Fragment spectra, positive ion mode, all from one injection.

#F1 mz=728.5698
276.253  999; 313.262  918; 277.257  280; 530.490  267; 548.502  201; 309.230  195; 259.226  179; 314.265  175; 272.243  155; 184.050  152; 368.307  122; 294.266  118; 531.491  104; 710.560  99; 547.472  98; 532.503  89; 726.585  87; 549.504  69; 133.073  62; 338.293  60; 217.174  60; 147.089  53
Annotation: Likely the lipid HexCer 35:2;O3 (C41H77NO9, [M+H]+). Estimated probability 0.79. It comes off at 9.2 min.
Fragment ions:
548.502 C35H66NO3+
547.472 C35H63O4+
368.307 C26H40O+•
309.230 C18H31NO3+•
276.253 C15H34NO3+
259.226 C15H31O3+

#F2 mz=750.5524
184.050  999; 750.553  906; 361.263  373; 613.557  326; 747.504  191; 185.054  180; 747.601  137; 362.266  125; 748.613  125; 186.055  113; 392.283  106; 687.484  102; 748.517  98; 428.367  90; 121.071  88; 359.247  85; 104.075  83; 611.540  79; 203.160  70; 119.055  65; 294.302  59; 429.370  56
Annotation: Best ion formula, uncertain: C41H77NNaO9+. This ion alone may not settle the call. It comes off at 9.3 min.

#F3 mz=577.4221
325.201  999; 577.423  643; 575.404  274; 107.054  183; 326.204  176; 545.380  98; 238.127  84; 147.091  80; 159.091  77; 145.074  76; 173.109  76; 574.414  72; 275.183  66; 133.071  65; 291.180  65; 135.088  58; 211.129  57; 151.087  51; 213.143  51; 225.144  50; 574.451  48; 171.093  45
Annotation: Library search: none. No confident formula. Small ions: 151.087 C8H11N2O+. It comes off at 9.2 min.

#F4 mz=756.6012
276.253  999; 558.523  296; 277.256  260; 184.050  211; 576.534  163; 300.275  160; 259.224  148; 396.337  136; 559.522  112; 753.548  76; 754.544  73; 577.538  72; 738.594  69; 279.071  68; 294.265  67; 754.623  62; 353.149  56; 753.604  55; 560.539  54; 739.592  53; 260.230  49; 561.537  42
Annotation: Best ion formula, uncertain: C43H82NO9+. This scan alone may not settle the call. Estimated probability 0.73. It comes off at 9.9 min.
Fragment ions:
576.534 C37H70NO3+
561.537 C41H69+
560.539 C37H70NO2+
559.522 C41H67+
558.523 C37H68NO2+
279.071 C10H15O9+
276.253 C15H34NO3+

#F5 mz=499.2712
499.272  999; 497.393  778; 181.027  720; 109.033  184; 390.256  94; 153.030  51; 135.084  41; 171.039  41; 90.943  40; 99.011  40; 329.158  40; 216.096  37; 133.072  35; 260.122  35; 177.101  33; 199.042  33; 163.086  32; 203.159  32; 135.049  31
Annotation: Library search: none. No confident formula. Small ions: 171.039 C6H7N2O4+, 153.030 C6H5N2O3+. It comes off at 9.4 min.

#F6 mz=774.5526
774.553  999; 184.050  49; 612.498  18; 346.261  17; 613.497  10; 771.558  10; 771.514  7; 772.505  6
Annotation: Likely the lipid HexCer 37:4;O3 (C43H77NO9, [M+Na]+). This scan alone may not settle the call. Estimated probability 0.78. It comes off at 9.3 min.
Fragment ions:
774.553 precursor
184.050 C10H9NaO2+•

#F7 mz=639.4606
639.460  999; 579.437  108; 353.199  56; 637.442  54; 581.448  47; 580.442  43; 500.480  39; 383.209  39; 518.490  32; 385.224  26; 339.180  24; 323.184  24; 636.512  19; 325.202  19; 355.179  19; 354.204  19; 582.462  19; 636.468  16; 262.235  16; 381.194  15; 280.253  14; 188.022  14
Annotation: Best ion formula, uncertain: C38H64NaO6+. It comes off at 10.0 min.

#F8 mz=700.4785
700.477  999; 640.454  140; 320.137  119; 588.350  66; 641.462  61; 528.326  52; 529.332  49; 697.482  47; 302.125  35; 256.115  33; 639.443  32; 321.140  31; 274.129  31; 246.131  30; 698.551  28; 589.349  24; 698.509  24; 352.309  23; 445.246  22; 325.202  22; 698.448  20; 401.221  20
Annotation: Best ion formula, uncertain: C41H66NO8+. This scan alone may not settle the call. It comes off at 9.5 min.

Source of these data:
Source: Sarcophyton glaucum
Instrument: maXis
Study design: Crude extracts of Sarcophyton soft corals collected around Palau were profiled by LC-MS/MS to explore cembranoid diterpene chemistry. Samples cover two species and genetic clades from several reef sites, alongside reference cembranoid standards and blanks.
Latitude and longitude as deposited: 7.70 N, 134.56 E
Extract: dichloromethane-methanol (1:1)
Strain: S. glaucum clade D
Material: soft coral crude extract
Method: C18 reverse phase, ESI positive, maXis
Project: Sarcophyton coral samples from Palau
